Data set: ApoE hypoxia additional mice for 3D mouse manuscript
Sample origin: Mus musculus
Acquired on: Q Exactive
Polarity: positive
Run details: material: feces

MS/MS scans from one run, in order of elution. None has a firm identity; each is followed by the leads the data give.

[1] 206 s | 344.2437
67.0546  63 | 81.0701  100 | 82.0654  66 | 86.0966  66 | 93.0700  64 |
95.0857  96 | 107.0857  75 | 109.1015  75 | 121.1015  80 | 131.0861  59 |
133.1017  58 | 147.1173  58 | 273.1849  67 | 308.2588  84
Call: Best ion formula, uncertain: C18H34NO5+.
Assigned peaks: 67.0546 C5H7+ | 81.0701 C6H9+ | 82.0654 C5H8N+ | 86.0966 C5H12N+ | 93.0700 C7H9+ | 95.0857 C7H11+ | 107.0857 C8H11+ | 109.1015 C8H13+ | 121.1015 C9H13+ | 131.0861 C10H11+ | 133.1017 C10H13+ | 147.1173 C11H15+ | 273.1849 C18H25O2+ (loss of H9NO3)

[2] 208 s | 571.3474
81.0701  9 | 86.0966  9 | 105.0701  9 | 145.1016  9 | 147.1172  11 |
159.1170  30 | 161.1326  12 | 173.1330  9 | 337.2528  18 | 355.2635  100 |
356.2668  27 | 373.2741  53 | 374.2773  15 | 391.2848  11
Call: Likely formula C30H50O10 ([M+H]+, ion C30H51O10+). Much of the strong signal is not assigned to this ion.

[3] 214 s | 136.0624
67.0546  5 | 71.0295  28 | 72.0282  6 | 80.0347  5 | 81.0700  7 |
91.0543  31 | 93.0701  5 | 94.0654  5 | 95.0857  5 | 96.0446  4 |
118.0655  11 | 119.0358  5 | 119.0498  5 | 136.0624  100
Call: Best ion formula, uncertain: C5H6N5+.

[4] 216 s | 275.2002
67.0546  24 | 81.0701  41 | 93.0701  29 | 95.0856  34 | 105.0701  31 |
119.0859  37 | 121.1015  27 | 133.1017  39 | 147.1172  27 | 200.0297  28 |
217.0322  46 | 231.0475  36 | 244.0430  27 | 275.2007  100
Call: Composition C18H27O2+; not identified further. Class: Fatty Acyls. Possibly formed in the source.
Assigned peaks: 67.0546 C5H7+ | 81.0701 C6H9+ | 93.0701 C7H9+ | 95.0856 C7H11+ | 105.0701 C8H9+ | 119.0859 C9H11+ | 121.1015 C9H13+ | 133.1017 C10H13+ | 147.1172 C11H15+ | 275.2007 C18H27O2+ precursor

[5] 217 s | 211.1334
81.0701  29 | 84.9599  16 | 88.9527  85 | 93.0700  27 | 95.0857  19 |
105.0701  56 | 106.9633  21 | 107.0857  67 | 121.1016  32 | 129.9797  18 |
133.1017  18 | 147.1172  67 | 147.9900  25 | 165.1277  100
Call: Likely formula C12H18O3 ([M+H]+, ion C12H19O3+).
Assigned peaks: 81.0701 C6H9+ | 93.0700 C7H9+ | 95.0857 C7H11+ | 105.0701 C8H9+ | 107.0857 C8H11+ | 121.1016 C9H13+ (loss of C3H6O3) | 133.1017 C10H13+ (loss of C2H6O3) | 147.1172 C11H15+ (loss of CH2O2 + H2O) | 165.1277 C11H17O+ (loss of CH2O2)

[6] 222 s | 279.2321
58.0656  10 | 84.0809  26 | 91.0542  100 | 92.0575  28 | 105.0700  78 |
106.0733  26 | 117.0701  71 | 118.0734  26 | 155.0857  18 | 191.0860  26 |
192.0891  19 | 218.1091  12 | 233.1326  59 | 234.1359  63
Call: Fragments with one fitting formula: 105.0700 C8H9+, 91.0542 C7H7+, 58.0656 C3H8N+. Possible markers: 91.0542 (benzyl or tropylium).

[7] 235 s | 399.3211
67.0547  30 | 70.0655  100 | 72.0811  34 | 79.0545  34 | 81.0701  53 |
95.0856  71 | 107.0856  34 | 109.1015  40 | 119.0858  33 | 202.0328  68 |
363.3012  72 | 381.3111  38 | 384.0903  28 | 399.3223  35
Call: Likely formula C22H42N2O4 ([M+H]+, ion C22H43N2O4+).
Assigned peaks: 67.0547 C5H7+ | 70.0655 C4H8N+ | 72.0811 C4H10N+ | 79.0545 C6H7+ | 81.0701 C6H9+ | 95.0856 C7H11+ | 107.0856 C8H11+ | 109.1015 C8H13+ | 119.0858 C9H11+ | 363.3012 C22H39N2O2+ (loss of 2 H2O) | 381.3111 C22H41N2O3+ (loss of H2O) | 399.3223 C22H43N2O4+ precursor

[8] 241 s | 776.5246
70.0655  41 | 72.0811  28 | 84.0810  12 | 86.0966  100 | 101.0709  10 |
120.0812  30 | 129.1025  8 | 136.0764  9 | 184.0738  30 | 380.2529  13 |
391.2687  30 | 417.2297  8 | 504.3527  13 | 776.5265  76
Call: Fragments with one fitting formula: 136.0764 C8H10NO+, 129.1025 C6H13N2O+, 120.0812 C8H10N+, 101.0709 C4H9N2O+, 86.0966 C5H12N+, 84.0810 C5H10N+, 72.0811 C4H10N+, 70.0655 C4H8N+. Possible markers: 120.0812 (phenylalanine immonium), 70.0655 (proline immonium).
